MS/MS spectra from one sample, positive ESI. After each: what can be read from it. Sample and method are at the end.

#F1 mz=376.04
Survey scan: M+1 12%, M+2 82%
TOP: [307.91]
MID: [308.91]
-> Best ion formula, uncertain: C15H17Cl3N3O2+. This scan alone may not settle the call. Observed at 46.1 min. Energy setting: 35.

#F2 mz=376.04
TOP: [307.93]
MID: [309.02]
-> Best ion formula, uncertain: C15H17Cl3N3O2+. This scan alone may not settle the call. Observed at 46.1 min. Energy setting: 35.

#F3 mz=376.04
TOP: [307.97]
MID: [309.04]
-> Best ion formula, uncertain: C15H17Cl3N3O2+. This scan alone may not settle the call. Observed at 46.2 min. Energy setting: 35.

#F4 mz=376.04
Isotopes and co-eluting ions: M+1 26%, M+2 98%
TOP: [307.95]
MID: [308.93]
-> Best ion formula, uncertain: C15H17Cl3N3O2+. This scan alone may not settle the call. Observed at 46.2 min. Energy setting: 35.

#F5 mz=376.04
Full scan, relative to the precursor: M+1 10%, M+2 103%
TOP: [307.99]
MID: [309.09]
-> [M+H]+ of C15H16Cl3N3O2; best candidate, uncertain: Prochloraz, CCCN(CCOc1c(Cl)cc(Cl)cc1Cl)C(=O)n1ccnc1. This scan alone may not settle the call. Confidence 0.69. Observed at 46.2 min. Energy setting: 35.
Candidates for C15H16Cl3N3O2 [M+H]+, with the chance of each: 0.69 Prochloraz, CCCN(CCOc1c(Cl)cc(Cl)cc1Cl)C(=O)n1ccnc1; 0.31 not listed

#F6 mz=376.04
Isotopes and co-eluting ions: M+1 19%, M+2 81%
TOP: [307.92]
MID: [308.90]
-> Best ion formula, uncertain: C15H17Cl3N3O2+. This scan alone may not settle the call. Observed at 46.2 min. Energy setting: 35.

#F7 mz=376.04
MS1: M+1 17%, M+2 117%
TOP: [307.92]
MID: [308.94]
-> Best ion formula, uncertain: C15H17Cl3N3O2+. This scan alone may not settle the call. Observed at 46.2 min. Energy setting: 35.

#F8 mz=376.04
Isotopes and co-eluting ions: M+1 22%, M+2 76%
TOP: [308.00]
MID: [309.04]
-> Likely Prochloraz, CCCN(CCOc1c(Cl)cc(Cl)cc1Cl)C(=O)n1ccnc1 (C15H16Cl3N3O2, [M+H]+). Confidence 0.74. Observed at 46.2 min. Energy setting: 35.
Candidates for C15H16Cl3N3O2 [M+H]+, with the chance of each: 0.74 Prochloraz, CCCN(CCOc1c(Cl)cc(Cl)cc1Cl)C(=O)n1ccnc1; 0.26 not listed

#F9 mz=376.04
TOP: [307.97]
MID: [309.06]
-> Best ion formula, uncertain: C15H17Cl3N3O2+. This scan alone may not settle the call. Observed at 46.2 min. Energy setting: 35.

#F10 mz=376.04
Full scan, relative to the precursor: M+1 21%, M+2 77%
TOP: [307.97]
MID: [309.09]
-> [M+H]+ of C15H16Cl3N3O2; best candidate, uncertain: Prochloraz, CCCN(CCOc1c(Cl)cc(Cl)cc1Cl)C(=O)n1ccnc1. This scan alone may not settle the call. Confidence 0.69. Observed at 46.3 min. Energy setting: 35.
Candidates for C15H16Cl3N3O2 [M+H]+, with the chance of each: 0.69 Prochloraz, CCCN(CCOc1c(Cl)cc(Cl)cc1Cl)C(=O)n1ccnc1; 0.31 not listed

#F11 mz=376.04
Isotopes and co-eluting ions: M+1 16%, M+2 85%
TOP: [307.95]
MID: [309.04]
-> Best ion formula, uncertain: C15H17Cl3N3O2+. This scan alone may not settle the call. Observed at 46.3 min. Energy setting: 35.

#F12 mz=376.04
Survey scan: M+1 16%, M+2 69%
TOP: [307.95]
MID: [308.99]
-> Best ion formula, uncertain: C15H17Cl3N3O2+. This scan alone may not settle the call. Observed at 46.3 min. Energy setting: 35.

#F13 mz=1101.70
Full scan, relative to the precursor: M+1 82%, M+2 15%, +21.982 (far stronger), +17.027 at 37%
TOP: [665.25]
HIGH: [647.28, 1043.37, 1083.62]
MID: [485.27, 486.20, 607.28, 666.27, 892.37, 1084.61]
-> [M+H]+ of C60H92N8O11; a weak lead is Aureobasidin A, CCC(C)C1NC(=O)C2CCCN2C(=O)C(Cc2ccccc2)N(C)C(=O)C(Cc2ccccc2)NC(=O)C(C(C)C)N(C)C(=O)C(C(C)CC)OC(=O)C(C(C)(C)O)N(C)C(=O)C(CC(C)C)NC(=O)C(C(C)C)N(C)C1=O or something close to it. This scan alone may not settle the call. Confidence 0.52. Observed at 46.3 min. Energy setting: 35.
Candidates for C60H92N8O11 [M+H]+, with the chance of each: 0.52 Aureobasidin A, CCC(C)C1NC(=O)C2CCCN2C(=O)C(Cc2ccccc2)N(C)C(=O)C(Cc2ccccc2)NC(=O)C(C(C)C)N(C)C(=O)C(C(C)CC)OC(=O)C(C(C)(C)O)N(C)C(=O)C(CC(C)C)NC(=O)C(C(C)C)N(C)C1=O; 0.05 CCC(C)C1OC(=O)C(C(C)(C)O)N(C)C(=O)C(CC(C)C)NC(=O)C(C(C)C)N(C)C(=O)C(CC(C)C)NC(=O)C2CCCN2C(=O)C(Cc2ccccc2)N(C)C(=O)C(Cc2ccccc2)NC(=O)C(C(C)C)N(C)C1=O; 0.43 not listed

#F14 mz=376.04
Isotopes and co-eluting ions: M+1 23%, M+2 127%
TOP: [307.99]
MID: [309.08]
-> Reads as inorganic or metal-containing ion. This scan alone may not settle the call. Confidence 0.78. Observed at 46.3 min. Energy setting: 35.

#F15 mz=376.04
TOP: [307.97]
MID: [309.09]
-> [M+H]+ of C15H16Cl3N3O2; best candidate, uncertain: Prochloraz, CCCN(CCOc1c(Cl)cc(Cl)cc1Cl)C(=O)n1ccnc1. This scan alone may not settle the call. Confidence 0.69. Observed at 46.4 min. Energy setting: 35.
Candidates for C15H16Cl3N3O2 [M+H]+, with the chance of each: 0.69 Prochloraz, CCCN(CCOc1c(Cl)cc(Cl)cc1Cl)C(=O)n1ccnc1; 0.31 not listed

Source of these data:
Mass spectrometer: LTQ-FT (Thermo Fisher Scientific)
Run details: blank or medium control
Data set: Arabidopsis thaliana leaf metabolite analysis
